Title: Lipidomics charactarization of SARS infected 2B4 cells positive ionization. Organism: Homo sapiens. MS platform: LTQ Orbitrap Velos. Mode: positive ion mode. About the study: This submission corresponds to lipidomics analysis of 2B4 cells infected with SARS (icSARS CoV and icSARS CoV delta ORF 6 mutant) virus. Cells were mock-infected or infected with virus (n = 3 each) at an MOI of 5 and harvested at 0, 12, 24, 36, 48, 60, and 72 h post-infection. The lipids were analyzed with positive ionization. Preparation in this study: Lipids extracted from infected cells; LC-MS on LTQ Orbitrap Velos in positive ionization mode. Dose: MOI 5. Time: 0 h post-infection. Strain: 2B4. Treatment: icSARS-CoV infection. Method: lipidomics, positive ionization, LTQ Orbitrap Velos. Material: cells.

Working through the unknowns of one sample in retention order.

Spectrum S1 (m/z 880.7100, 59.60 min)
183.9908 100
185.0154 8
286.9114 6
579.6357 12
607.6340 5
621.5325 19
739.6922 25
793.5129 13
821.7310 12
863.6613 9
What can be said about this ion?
Tentative composition C52H99NO7P+.
Fragment ions: 739.6922 C50H91O3+; 621.5325 C39H74O3P+; 607.6340 C41H83O2+; 183.9908 C7H5O4P+•

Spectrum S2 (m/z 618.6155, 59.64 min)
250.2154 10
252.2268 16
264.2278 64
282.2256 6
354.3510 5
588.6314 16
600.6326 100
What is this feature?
The ion is C41H80NO2+. A better scan would help confirm this. Much of the strong signal is not assigned to this ion.

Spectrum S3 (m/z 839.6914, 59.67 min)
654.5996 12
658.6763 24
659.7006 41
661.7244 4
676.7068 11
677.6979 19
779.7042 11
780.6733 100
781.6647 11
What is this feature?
Tentative composition C47H97N2NaO6P+. A better scan would help confirm this.
Fragment ions: 659.7006 C46H91O+

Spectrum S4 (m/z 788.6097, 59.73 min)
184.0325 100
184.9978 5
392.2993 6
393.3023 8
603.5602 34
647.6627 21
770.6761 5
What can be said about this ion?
Tentative composition C44H87NO8P+. A better scan would help confirm this.

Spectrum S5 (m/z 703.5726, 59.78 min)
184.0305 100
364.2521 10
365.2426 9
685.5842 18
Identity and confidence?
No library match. Tentative formulas, best first: C39H80N2O6P+ (score 0.09, explains 76%).

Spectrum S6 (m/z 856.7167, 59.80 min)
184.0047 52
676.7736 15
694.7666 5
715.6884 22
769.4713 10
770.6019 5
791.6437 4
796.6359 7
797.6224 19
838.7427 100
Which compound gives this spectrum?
Tentative composition C50H98NO9+. A better scan would help confirm this. Much of the strong signal is not assigned to this ion.

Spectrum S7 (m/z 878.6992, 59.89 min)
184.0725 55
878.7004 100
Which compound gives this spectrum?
Ion C52H97NO7P+, likely [M+H]+ of C52H96NO7P; structure open. A better scan would help confirm this.
Fragment ions: 878.7004 C52H97NO7P+ precursor; 184.0725 C5H15NO4P+

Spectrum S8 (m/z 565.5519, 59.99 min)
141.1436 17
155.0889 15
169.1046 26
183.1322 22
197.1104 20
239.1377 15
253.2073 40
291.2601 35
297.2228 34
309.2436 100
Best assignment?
Tentative composition C37H73O3+. This ion alone may not settle the call. Much of the strong signal is not assigned to this ion.

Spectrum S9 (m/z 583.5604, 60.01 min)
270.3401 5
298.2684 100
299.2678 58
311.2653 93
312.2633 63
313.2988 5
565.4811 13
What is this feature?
Tentative composition C37H75O4+. A better scan would help confirm this.

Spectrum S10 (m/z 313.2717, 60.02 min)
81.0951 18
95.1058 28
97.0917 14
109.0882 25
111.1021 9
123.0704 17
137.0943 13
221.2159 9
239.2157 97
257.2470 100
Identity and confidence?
Tentative composition C19H37O3+. Much of the strong signal is not assigned to this ion.

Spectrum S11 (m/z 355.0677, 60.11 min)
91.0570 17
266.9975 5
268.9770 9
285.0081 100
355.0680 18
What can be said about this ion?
Likely siloxane background ion.

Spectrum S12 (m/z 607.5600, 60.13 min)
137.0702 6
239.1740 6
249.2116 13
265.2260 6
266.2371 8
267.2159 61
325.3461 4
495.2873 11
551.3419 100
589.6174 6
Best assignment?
Tentative composition C39H75O4+. A better scan would help confirm this.

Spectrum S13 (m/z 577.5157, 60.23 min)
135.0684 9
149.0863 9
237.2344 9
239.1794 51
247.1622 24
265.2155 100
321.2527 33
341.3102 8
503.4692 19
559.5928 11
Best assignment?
Tentative composition C37H69O4+.
Fragment ions: 265.2155 C17H29O2+; 239.1794 C18H23+

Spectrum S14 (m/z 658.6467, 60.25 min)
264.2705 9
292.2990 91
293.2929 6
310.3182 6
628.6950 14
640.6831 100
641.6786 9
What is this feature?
Tentative composition C44H84NO2+. A better scan would help confirm this. Much of the strong signal is not assigned to this ion.

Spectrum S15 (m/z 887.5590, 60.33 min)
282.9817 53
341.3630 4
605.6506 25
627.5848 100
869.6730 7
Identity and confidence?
Probably PI 38:4, C47H83O13P, as [M+H]+. A better scan would help confirm this.
Fragment ions: 627.5848 C46H75+

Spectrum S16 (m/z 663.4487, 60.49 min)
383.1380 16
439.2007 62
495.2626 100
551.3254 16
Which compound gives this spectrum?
Likely Tris(2,4-di-tert-butylphenyl)phosphate, CC(C)(C)c1ccc(OP(=O)(Oc2ccc(C(C)(C)C)cc2C(C)(C)C)Oc2ccc(C(C)(C)C)cc2C(C)(C)C)c(C(C)(C)C)c1 or a close isomer (C42H63O4P, [M+H]+).
Fragment ions: 551.3254 C34H48O4P+; 495.2626 C30H40O4P+; 439.2007 C26H32O4P+; 383.1380 C22H24O4P+
Possible structures for C42H63O4P [M+H]+ (probability): Tris(2,4-di-tert-butylphenyl)phosphate, CC(C)(C)c1ccc(OP(=O)(Oc2ccc(C(C)(C)C)cc2C(C)(C)C)Oc2ccc(C(C)(C)C)cc2C(C)(C)C)c(C(C)(C)C)c1 0.43; tris(3,5-ditert-butylphenyl) phosphate, CC(C)(C)c1cc(OP(=O)(Oc2cc(C(C)(C)C)cc(C(C)(C)C)c2)Oc2cc(C(C)(C)C)cc(C(C)(C)C)c2)cc(C(C)(C)C)c1 0.03; something else 0.54

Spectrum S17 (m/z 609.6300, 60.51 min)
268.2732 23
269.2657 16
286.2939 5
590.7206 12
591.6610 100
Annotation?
Likely inorganic or metal-containing ion. A better scan would help confirm this.

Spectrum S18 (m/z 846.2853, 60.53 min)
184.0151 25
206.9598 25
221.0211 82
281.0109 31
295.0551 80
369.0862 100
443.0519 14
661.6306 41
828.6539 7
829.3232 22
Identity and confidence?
Likely siloxane background ion. A better scan would help confirm this.

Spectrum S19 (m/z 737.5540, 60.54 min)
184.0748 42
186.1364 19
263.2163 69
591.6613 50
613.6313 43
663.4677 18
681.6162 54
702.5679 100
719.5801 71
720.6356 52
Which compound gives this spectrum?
Tentative composition C42H78N2O6P+. A better scan would help confirm this. Much of the strong signal is not assigned to this ion.

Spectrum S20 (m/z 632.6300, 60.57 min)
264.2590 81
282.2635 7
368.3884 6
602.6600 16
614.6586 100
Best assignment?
The ion is C42H82NO2+. A better scan would help confirm this. Much of the strong signal is not assigned to this ion.

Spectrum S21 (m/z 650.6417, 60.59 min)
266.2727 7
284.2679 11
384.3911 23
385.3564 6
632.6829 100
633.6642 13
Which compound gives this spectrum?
Tentative composition C42H84NO3+. A better scan would help confirm this.

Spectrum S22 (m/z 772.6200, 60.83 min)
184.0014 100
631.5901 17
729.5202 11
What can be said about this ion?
Tentative composition C44H87NO7P+. A better scan would help confirm this.

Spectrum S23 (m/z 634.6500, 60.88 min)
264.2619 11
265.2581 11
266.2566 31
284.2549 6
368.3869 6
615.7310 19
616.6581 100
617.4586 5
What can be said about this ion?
Likely inorganic or metal-containing ion. A better scan would help confirm this.

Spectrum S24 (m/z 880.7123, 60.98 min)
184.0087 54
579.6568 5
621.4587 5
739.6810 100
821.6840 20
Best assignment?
Probably PC O-44:4, C52H98NO7P, as [M+H]+. A better scan would help confirm this.
Fragment ions: 621.4587 C37H66O5P+

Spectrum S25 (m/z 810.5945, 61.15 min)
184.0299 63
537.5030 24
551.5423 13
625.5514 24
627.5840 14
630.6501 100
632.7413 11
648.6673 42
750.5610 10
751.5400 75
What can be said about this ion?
Tentatively the lipid PC 38:4 (C46H85NO8P, [M]+).
Fragment ions: 630.6501 C43H84NO+; 625.5514 C42H73O3+; 551.5423 C39H69N+•; 537.5030 C38H65O+

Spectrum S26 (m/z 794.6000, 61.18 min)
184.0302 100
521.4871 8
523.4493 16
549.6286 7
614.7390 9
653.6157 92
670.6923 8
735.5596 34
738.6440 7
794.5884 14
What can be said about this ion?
Tentative composition C46H85NO7P+. A better scan would help confirm this.

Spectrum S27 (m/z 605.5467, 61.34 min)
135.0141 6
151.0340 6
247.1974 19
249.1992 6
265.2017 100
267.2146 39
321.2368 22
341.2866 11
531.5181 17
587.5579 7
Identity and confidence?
Tentative composition C39H73O4+. A better scan would help confirm this.

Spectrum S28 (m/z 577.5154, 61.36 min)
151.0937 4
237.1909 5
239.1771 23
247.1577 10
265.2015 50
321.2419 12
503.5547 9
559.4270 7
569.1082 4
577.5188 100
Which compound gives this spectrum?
The ion is C37H69O4+. A better scan would help confirm this.

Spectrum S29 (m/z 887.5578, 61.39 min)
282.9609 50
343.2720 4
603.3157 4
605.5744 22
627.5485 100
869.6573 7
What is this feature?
Tentatively the lipid PI 38:4 (C47H83O13P, [M+H]+). A better scan would help confirm this.
Fragment ions: 627.5485 C45H71O+

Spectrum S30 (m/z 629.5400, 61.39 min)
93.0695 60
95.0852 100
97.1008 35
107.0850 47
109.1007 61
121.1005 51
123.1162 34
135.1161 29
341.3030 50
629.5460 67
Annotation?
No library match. Tentative formulas, best first: C36H73N2O6+ (score 0.21, explains 96%). Fragments with one fitting formula: 135.1161 C10H15+, 123.1162 C9H15+, 121.1005 C9H13+, 109.1007 C8H13+, 107.0850 C8H11+, 97.1008 C7H13+, 95.0852 C7H11+, 93.0695 C7H9+.

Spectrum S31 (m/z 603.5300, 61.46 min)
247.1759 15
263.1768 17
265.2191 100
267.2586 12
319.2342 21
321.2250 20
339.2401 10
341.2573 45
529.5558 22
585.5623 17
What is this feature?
The ion is C39H71O4+. A better scan would help confirm this. Much of the strong signal is not assigned to this ion.

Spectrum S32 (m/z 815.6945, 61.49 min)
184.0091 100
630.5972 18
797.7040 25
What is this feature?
Tentative composition C47H96N2O6P+. A better scan would help confirm this. Much of the strong signal is not assigned to this ion.

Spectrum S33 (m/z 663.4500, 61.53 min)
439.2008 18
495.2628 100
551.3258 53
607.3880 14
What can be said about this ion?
Likely Tris(2,4-di-tert-butylphenyl)phosphate, CC(C)(C)c1ccc(OP(=O)(Oc2ccc(C(C)(C)C)cc2C(C)(C)C)Oc2ccc(C(C)(C)C)cc2C(C)(C)C)c(C(C)(C)C)c1 or a close isomer (C42H63O4P, [M+H]+).
Fragment ions: 607.3880 C38H56O4P+; 551.3258 C34H48O4P+; 495.2628 C30H40O4P+; 439.2008 C26H32O4P+
Possible structures for C42H63O4P [M+H]+ (probability): Tris(2,4-di-tert-butylphenyl)phosphate, CC(C)(C)c1ccc(OP(=O)(Oc2ccc(C(C)(C)C)cc2C(C)(C)C)Oc2ccc(C(C)(C)C)cc2C(C)(C)C)c(C(C)(C)C)c1 0.40; tris(3,5-ditert-butylphenyl) phosphate, CC(C)(C)c1cc(OP(=O)(Oc2cc(C(C)(C)C)cc(C(C)(C)C)c2)Oc2cc(C(C)(C)C)cc(C(C)(C)C)c2)cc(C(C)(C)C)c1 0.04; something else 0.56

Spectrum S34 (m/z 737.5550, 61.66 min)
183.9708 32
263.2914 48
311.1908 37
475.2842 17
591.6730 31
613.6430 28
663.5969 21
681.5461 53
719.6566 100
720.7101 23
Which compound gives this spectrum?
Tentative composition C42H78N2O6P+. A better scan would help confirm this.
